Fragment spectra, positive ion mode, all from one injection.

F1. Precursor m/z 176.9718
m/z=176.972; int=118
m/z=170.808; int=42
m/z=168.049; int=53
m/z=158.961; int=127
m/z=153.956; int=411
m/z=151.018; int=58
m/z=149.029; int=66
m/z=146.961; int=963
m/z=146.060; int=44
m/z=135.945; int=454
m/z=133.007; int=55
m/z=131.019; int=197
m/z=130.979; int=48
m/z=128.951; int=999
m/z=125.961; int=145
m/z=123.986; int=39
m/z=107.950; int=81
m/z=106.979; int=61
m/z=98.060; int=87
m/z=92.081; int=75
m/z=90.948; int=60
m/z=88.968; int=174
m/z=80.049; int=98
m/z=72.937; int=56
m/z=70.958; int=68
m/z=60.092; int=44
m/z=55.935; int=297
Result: Likely inorganic or metal-containing ion. (p = 0.80). Retention 401 s.

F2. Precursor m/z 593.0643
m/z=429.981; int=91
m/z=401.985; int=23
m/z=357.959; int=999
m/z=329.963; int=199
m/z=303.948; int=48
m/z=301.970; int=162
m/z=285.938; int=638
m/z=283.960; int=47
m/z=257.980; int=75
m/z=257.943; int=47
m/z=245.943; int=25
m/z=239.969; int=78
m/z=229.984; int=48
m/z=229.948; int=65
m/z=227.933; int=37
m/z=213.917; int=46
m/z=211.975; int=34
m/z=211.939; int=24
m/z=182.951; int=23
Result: Likely inorganic or metal-containing ion. (p = 0.80). Retention 402 s.

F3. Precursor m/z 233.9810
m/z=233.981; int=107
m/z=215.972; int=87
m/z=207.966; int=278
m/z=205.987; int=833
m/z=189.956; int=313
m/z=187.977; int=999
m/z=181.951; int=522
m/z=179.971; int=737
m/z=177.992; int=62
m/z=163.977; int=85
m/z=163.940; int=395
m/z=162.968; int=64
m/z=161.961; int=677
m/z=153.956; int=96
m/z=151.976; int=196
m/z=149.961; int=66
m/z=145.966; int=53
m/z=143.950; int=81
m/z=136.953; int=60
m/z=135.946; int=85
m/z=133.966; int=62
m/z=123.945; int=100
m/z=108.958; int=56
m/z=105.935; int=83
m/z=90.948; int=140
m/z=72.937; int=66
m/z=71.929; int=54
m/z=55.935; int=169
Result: Likely inorganic or metal-containing ion. (p = 0.65). Retention 402 s.

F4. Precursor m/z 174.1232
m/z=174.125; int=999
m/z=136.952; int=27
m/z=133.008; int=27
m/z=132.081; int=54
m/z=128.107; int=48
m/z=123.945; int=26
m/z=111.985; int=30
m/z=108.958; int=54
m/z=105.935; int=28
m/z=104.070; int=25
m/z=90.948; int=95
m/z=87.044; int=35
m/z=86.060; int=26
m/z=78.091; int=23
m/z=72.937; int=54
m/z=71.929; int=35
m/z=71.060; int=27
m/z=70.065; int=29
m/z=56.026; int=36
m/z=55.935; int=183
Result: Tentative composition C7H16N3O2+. A better scan would help confirm this. Retention 402 s.

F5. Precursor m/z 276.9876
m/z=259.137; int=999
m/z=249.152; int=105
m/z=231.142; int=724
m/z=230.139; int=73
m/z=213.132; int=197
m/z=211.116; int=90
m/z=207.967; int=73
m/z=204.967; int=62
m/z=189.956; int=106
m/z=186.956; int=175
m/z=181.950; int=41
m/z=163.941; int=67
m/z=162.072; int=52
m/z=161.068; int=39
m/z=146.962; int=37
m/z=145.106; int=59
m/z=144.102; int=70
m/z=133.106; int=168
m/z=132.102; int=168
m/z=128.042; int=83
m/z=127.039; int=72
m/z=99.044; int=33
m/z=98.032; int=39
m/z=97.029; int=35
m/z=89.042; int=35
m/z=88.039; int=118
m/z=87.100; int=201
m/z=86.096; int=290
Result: Formula: undetermined. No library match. Retention 402 s.

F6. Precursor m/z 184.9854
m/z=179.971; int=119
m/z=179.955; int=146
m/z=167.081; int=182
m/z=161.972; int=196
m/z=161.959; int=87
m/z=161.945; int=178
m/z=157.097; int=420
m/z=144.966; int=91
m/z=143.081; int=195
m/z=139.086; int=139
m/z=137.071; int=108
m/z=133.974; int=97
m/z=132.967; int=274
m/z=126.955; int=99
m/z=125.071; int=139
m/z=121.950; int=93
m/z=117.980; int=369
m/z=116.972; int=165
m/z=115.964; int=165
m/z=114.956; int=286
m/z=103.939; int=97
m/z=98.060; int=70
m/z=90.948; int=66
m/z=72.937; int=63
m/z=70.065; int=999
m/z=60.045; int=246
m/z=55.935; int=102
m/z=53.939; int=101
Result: Likely inorganic or metal-containing ion. (p = 0.80). Retention 403 s.

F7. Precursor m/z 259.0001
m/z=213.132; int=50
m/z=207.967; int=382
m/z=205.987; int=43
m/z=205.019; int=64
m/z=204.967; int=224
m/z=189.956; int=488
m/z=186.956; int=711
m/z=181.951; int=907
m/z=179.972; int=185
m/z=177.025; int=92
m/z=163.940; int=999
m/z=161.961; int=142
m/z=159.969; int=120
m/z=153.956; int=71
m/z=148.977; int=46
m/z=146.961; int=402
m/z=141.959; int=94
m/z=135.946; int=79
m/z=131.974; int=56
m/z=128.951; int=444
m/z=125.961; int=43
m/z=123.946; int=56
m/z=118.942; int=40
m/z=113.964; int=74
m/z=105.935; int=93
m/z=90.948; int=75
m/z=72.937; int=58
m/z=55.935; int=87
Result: Likely inorganic or metal-containing ion. (p = 0.80). Retention 403 s.

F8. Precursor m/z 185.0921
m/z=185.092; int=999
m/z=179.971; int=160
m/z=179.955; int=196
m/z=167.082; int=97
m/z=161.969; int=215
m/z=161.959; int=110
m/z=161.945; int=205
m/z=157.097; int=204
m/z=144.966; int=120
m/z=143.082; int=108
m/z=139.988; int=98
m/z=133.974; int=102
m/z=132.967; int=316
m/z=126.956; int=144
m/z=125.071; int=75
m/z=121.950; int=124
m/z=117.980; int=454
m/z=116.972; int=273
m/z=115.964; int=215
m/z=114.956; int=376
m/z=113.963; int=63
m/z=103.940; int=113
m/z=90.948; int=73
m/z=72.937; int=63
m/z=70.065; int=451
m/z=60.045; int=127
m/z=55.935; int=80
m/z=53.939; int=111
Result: Tentative composition C8H13N2O3+. Some main peaks are unassigned, so the spectrum may be mixed. Retention 403 s.

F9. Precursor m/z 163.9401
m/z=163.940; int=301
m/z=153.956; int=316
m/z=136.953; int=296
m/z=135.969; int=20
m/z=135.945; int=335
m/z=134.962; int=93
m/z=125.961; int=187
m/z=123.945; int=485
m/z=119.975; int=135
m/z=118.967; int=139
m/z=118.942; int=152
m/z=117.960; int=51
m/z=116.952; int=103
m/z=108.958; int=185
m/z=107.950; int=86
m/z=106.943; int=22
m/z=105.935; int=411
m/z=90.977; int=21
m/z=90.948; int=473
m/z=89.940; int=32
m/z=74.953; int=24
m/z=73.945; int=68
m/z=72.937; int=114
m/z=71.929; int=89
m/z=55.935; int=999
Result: Likely inorganic or metal-containing ion. (p = 0.80). Retention 404 s.

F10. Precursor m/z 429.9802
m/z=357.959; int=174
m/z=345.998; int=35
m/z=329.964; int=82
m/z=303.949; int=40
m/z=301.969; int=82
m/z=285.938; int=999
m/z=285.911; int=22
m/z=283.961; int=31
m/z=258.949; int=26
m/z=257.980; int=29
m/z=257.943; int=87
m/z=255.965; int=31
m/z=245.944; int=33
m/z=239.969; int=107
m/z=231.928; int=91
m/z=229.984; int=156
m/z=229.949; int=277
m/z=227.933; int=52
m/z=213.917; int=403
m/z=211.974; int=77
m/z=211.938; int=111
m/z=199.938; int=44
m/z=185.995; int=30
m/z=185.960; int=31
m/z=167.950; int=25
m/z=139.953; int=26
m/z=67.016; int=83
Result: Likely inorganic or metal-containing ion. (p = 0.80). Retention 404 s.

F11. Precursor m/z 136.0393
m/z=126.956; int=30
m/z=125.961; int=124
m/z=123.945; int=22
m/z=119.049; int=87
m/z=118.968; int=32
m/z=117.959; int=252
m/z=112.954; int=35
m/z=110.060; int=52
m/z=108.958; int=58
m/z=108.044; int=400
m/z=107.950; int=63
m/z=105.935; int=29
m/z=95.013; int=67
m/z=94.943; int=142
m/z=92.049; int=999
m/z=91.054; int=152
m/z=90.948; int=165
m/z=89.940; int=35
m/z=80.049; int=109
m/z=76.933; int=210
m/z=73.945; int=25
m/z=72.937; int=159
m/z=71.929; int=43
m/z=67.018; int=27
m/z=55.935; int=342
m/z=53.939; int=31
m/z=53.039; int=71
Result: The ion is C7H6NO2+. Retention 404 s.

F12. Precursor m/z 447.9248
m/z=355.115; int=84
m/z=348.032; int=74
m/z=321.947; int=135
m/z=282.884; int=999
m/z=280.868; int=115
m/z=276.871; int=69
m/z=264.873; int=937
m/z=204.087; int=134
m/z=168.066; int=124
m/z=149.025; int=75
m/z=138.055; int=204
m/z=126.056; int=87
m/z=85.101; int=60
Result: By mass alone: 168.066 C8H10NO3+, 138.055 C7H8NO2+, 85.101 C6H13+. Formula: undetermined. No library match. Retention 404 s.

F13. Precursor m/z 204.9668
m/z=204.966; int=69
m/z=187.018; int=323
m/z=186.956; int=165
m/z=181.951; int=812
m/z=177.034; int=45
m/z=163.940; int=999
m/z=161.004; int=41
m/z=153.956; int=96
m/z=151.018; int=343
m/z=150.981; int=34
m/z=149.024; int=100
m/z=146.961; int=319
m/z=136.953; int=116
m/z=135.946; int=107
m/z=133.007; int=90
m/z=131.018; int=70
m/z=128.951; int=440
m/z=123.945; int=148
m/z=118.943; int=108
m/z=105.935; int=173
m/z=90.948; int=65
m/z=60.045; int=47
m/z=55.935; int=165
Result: Likely inorganic or metal-containing ion. (p = 0.80). Retention 404 s.

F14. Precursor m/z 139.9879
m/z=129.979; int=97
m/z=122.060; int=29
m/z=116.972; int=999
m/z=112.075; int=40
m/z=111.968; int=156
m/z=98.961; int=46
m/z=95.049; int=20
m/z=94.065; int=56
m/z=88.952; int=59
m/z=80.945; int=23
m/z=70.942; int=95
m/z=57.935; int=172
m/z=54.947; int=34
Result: Likely inorganic or metal-containing ion. (p = 0.80). Retention 404 s.

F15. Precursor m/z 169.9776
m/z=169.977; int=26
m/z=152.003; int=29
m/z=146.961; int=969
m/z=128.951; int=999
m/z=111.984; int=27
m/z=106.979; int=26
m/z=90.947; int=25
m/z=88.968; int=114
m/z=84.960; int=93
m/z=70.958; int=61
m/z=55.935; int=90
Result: Likely inorganic or metal-containing ion. (p = 0.80). Retention 404 s.

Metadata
Species: Homo sapiens
Method: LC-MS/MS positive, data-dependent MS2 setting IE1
Material: serum (reference material SRM 971)
Title: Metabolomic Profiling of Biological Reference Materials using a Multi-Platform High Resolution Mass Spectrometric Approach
